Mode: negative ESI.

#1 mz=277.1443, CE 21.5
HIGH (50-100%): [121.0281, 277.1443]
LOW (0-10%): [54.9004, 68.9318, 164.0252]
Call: Ion formula probably C16H21O4-. Elutes at 106 s.

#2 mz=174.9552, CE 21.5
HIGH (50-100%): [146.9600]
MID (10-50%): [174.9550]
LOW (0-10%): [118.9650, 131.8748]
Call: Likely inorganic or metal-containing ion. Elutes at 76 s.

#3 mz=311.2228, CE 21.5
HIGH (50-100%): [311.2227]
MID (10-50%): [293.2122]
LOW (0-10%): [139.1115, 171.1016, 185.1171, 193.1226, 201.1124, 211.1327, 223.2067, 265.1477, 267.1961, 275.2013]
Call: Ion formula C18H31O4-; adduct and structure open. This scan alone may not settle the call. Elutes at 69 s.
Annotated peaks: 171.1016 = C9H15O3-; 193.1226 = C12H17O2-; 201.1124 = C10H17O4-; 267.1961 = C16H27O3- (loss of C2H4O); 275.2013 = C18H27O2- (loss of 2 H2O); 293.2122 = C18H29O3- (loss of H2O); 311.2227 = precursor

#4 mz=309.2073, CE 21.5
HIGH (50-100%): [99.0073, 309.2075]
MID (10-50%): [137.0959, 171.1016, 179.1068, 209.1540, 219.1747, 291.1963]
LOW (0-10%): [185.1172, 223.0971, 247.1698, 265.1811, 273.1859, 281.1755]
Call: Ion formula C18H29O4-; adduct and structure open. Likely class: Fatty Acyls. The spectrum may be mixed. Elutes at 68 s.
Annotated peaks: 171.1016 = C9H15O3-; 179.1068 = C11H15O2-; 185.1172 = C10H17O3-; 209.1540 = C13H21O2-; 219.1747 = C15H23O- (loss of C3H6O3); 223.0971 = C12H15O4- (loss of C6H14); 247.1698 = C16H23O2- (loss of C2H6O2); 265.1811 = C16H25O3- (loss of C2H4O); 273.1859 = C18H25O2- (loss of 2 H2O); 281.1755 = C16H25O4- (loss of C2H4); 291.1963 = C18H27O3- (loss of H2O); 309.2075 = precursor

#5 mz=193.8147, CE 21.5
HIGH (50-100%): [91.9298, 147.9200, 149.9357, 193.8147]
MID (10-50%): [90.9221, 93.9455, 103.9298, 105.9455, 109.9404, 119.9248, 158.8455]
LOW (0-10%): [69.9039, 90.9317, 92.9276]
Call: Likely inorganic or metal-containing ion. The spectrum may be mixed. Elutes at 72 s.

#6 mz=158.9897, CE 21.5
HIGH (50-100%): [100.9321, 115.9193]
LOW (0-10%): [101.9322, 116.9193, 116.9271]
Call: Likely inorganic or metal-containing ion. The spectrum may be mixed. Elutes at 103 s.

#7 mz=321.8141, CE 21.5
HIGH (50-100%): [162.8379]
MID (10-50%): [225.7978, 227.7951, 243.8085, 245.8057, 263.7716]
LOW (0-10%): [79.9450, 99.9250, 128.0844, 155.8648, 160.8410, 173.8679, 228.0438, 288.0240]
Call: Likely inorganic or metal-containing ion. Elutes at 73 s.

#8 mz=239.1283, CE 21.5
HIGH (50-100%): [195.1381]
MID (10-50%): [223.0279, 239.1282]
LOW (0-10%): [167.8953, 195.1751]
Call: Ion formula probably C13H19O4-. This scan alone may not settle the call. Elutes at 108 s.
Annotated peaks: 195.1381 = C12H19O2- (loss of CO2); 239.1282 = precursor

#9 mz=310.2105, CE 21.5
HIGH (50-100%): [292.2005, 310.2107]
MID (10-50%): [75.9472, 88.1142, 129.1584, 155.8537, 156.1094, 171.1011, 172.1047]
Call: Ion formula C18H29O4-; adduct and structure open. The selected precursor is its M+1 isotope peak. Elutes at 86 s.

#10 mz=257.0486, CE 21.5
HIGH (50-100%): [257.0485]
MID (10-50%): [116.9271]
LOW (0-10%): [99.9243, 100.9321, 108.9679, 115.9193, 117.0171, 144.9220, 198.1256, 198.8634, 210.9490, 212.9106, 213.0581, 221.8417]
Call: Likely inorganic or metal-containing ion. Elutes at 89 s.

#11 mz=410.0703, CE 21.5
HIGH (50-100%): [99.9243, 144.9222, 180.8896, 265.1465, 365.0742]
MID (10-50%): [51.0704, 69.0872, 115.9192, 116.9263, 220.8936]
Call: Likely inorganic or metal-containing ion. Elutes at 85 s.

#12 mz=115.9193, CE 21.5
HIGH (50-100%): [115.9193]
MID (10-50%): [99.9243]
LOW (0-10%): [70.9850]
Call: Likely inorganic or metal-containing ion. This scan alone may not settle the call. Elutes at 88 s.

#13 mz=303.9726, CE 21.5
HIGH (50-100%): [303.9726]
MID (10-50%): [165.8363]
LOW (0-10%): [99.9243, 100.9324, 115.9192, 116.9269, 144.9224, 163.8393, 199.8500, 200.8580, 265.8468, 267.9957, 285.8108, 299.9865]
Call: Likely inorganic or metal-containing ion. Elutes at 73 s.

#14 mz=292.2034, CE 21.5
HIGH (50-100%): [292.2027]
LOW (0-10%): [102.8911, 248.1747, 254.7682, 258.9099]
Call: Ion formula probably C15H31O3S-. The selected precursor is its M+1 isotope peak. Elutes at 97 s.

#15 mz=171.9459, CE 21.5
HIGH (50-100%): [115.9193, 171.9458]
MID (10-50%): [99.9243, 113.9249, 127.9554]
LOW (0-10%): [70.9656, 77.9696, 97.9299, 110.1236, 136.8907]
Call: Likely inorganic or metal-containing ion. Elutes at 81 s.

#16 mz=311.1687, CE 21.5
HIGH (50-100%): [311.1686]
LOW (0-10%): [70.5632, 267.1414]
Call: Ion formula probably C17H27O3S-. This scan alone may not settle the call. Elutes at 104 s.

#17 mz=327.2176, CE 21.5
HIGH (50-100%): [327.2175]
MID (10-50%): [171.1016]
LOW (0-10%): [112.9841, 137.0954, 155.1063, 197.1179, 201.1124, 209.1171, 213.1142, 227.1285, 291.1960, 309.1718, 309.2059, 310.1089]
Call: Ion formula C18H31O5-; adduct and structure open. This scan alone may not settle the call. Elutes at 62 s.
Annotated peaks: 171.1016 = C9H15O3-; 197.1179 = C11H17O3-; 201.1124 = C10H17O4-; 227.1285 = C12H19O4-; 291.1960 = C18H27O3- (loss of 2 H2O); 309.2059 = C18H29O4- (loss of H2O); 327.2175 = precursor

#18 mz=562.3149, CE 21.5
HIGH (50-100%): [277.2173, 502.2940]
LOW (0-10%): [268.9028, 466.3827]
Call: Probably LPC 18:3, C26H48NO7P, as [M+HCOO]-. Elutes at 91 s.
Annotated peaks: 277.2173 = C18H29O2-; 502.2940 = C25H45NO7P- (loss of C2H4O2)

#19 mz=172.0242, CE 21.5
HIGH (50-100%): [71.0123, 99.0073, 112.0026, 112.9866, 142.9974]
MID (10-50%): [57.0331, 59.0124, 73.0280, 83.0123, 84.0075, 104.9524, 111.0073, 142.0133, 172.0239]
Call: Losses from the precursor: CH2O to 142.0133, C2H4O2 to 112.0026. No confident formula. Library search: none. Elutes at 58 s.

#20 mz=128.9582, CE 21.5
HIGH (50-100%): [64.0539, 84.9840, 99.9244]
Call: Likely inorganic or metal-containing ion. This scan alone may not settle the call. The spectrum may be mixed. Elutes at 96 s.

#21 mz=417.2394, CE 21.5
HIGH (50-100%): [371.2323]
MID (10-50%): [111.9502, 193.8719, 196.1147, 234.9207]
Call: Ion formula probably C23H33N2O5-. Elutes at 108 s.

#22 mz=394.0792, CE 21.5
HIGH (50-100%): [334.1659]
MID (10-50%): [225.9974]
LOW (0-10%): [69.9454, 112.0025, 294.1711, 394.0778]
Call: Ion formula C18H12N5O6-; adduct and structure open. This scan alone may not settle the call. Much of the strong signal is not assigned to this ion. The spectrum may be mixed. Elutes at 89 s.

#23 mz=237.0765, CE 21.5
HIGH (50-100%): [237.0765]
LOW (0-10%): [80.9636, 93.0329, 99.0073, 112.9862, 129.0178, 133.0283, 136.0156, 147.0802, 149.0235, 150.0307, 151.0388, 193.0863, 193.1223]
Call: Losses from the precursor: CO2 to 193.0863. No confident formula. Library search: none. Elutes at 59 s.

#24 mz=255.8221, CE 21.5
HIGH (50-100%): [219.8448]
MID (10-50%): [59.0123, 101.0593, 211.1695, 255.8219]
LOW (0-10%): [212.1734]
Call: Likely inorganic or metal-containing ion. The spectrum may be mixed. Elutes at 73 s.

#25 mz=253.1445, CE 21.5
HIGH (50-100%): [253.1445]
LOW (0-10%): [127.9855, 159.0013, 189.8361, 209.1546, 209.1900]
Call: Ion formula C14H21O4-; adduct and structure open. Elutes at 83 s.

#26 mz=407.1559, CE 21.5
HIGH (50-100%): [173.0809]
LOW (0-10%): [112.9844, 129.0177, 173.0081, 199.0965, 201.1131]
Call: Likely formula C16H26O9 ([M+HCOO]-, ion C17H27O11-). This scan alone may not settle the call. Elutes at 58 s.
Annotated peaks: 173.0809 = C8H13O4-; 199.0965 = C10H15O4-

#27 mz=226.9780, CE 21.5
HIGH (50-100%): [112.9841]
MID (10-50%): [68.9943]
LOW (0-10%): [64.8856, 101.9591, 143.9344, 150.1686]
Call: Likely inorganic or metal-containing ion. Elutes at 94 s.

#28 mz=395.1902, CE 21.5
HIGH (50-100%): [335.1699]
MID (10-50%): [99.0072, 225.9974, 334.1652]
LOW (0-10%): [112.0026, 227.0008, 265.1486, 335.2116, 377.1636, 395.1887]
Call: Ion formula probably C20H28NO7-. The selected precursor is its M+1 isotope peak. Elutes at 84 s.

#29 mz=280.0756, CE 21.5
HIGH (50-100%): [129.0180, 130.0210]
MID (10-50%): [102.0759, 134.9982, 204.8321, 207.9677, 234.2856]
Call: Ion formula probably C10H15O9-. The selected precursor is its M+1 isotope peak. Elutes at 100 s.

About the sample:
Organism or sample type: Solanum lycopersicum
Mass spectrometer: Thermo Q Exactive Plus Orbitrap
Run details: treatment: hypoxia (48 h waterlogging); extract: isopropanol/chloroform/methanol lipid extraction; material: roots; method: C30 reversed phase, negative mode; strain: Moneymaker; chromatography: Reversed phase; Thermo Accucore C30 (150 x 2.1mm,2.6um)
Project: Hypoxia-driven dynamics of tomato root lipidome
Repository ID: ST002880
